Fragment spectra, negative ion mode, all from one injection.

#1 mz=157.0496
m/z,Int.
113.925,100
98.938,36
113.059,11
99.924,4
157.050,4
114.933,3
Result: Reads as inorganic or metal-containing ion. (p = 0.80) The spectrum may be mixed. Retention 40.0 min. Energy setting: 21.5.

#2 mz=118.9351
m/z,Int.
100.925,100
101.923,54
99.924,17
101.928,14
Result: Reads as inorganic or metal-containing ion. A better scan would help confirm this. (p = 0.78) The spectrum may be mixed. Retention 40.0 min. Energy setting: 21.5.

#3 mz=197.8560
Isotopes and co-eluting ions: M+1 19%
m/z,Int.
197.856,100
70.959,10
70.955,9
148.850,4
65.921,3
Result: Reads as inorganic or metal-containing ion. (p = 0.65). Retention 40.0 min. Energy setting: 21.5.

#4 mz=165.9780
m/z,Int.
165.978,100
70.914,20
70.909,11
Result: Reads as inorganic or metal-containing ion. A better scan would help confirm this. (p = 0.78). Retention 40.0 min. Energy setting: 21.5.

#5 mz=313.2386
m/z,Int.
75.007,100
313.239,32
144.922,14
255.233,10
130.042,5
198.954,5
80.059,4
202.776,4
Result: Ion C18H33O4-, likely [M-H]- of C18H34O4; structure open. Some main peaks are unassigned, so the spectrum may be mixed. Retention 40.0 min. Energy setting: 21.5.

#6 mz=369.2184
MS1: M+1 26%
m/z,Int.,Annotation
295.182,100,C19H23N2O- loss of C3H6O2
233.166,75,C14H21N2O-
282.978,35,
247.836,33,
92.097,30,
50.969,29,
Result: Ion formula probably C22H29N2O3-. (p = 0.51). Retention 40.0 min. Energy setting: 21.5.

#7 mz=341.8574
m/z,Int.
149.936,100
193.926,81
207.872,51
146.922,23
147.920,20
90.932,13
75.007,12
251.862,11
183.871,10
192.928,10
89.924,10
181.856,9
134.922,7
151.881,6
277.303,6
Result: Reads as inorganic or metal-containing ion. (p = 0.80). Retention 40.0 min. Energy setting: 21.5.

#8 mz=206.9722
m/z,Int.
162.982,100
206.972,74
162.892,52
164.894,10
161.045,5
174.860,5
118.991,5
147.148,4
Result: Reads as inorganic or metal-containing ion. (p = 0.80). Retention 40.0 min. Energy setting: 21.5.

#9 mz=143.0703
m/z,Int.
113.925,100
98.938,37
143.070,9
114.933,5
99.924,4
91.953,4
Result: Reads as inorganic or metal-containing ion. (p = 0.80) The spectrum may be mixed. Retention 40.0 min. Energy setting: 21.5.

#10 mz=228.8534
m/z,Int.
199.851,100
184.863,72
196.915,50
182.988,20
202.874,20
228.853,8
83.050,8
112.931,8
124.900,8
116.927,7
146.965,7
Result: Reads as inorganic or metal-containing ion. (p = 0.80) The spectrum may be mixed. Retention 40.0 min. Energy setting: 21.5.

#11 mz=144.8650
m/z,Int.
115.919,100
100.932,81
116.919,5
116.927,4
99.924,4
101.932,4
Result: Reads as inorganic or metal-containing ion. (p = 0.80) The spectrum may be mixed. Retention 40.1 min. Energy setting: 21.5.

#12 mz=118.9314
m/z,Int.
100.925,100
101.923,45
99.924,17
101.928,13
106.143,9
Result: Reads as inorganic or metal-containing ion. (p = 0.80) The spectrum may be mixed. Retention 40.1 min. Energy setting: 21.5.

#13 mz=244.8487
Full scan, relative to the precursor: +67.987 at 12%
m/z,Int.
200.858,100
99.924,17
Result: Reads as inorganic or metal-containing ion. A better scan would help confirm this. (p = 0.78). Retention 40.1 min. Energy setting: 21.5.

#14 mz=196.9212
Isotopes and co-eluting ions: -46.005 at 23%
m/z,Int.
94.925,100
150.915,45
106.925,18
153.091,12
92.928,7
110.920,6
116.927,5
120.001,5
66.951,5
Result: Reads as inorganic or metal-containing ion. A better scan would help confirm this. (p = 0.78). Retention 40.1 min. Energy setting: 21.5.

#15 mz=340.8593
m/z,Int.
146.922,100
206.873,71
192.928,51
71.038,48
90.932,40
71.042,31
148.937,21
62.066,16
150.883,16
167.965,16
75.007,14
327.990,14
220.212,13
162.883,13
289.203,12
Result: Reads as inorganic or metal-containing ion. (p = 0.80). Retention 40.1 min. Energy setting: 21.5.

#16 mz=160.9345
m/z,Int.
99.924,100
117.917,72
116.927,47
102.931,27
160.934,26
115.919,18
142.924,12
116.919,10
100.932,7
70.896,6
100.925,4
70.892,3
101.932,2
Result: Reads as inorganic or metal-containing ion. (p = 0.80) The spectrum may be mixed. Retention 40.1 min. Energy setting: 21.5.

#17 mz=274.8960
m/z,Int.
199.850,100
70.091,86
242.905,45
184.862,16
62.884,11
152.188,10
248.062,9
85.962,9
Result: Reads as inorganic or metal-containing ion. (p = 0.80). Retention 40.1 min. Energy setting: 21.5.

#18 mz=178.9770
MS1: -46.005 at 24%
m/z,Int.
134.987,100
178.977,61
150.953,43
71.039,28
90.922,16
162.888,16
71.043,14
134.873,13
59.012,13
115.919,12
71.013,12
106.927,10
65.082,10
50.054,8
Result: Reads as inorganic or metal-containing ion. (p = 0.80). Retention 40.1 min. Energy setting: 21.5.

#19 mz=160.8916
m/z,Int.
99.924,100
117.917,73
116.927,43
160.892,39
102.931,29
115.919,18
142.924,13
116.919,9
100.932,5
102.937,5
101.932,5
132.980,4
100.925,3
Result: Reads as inorganic or metal-containing ion. (p = 0.80) The spectrum may be mixed. Retention 40.1 min. Energy setting: 21.5.

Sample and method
Organism: Solanum lycopersicum
Acquired on: Thermo Q Exactive Plus Orbitrap
Material: roots
Strain: Moneymaker
Treatment: hypoxia (48 h waterlogging)
Method: C30 reversed phase, negative mode
Extract: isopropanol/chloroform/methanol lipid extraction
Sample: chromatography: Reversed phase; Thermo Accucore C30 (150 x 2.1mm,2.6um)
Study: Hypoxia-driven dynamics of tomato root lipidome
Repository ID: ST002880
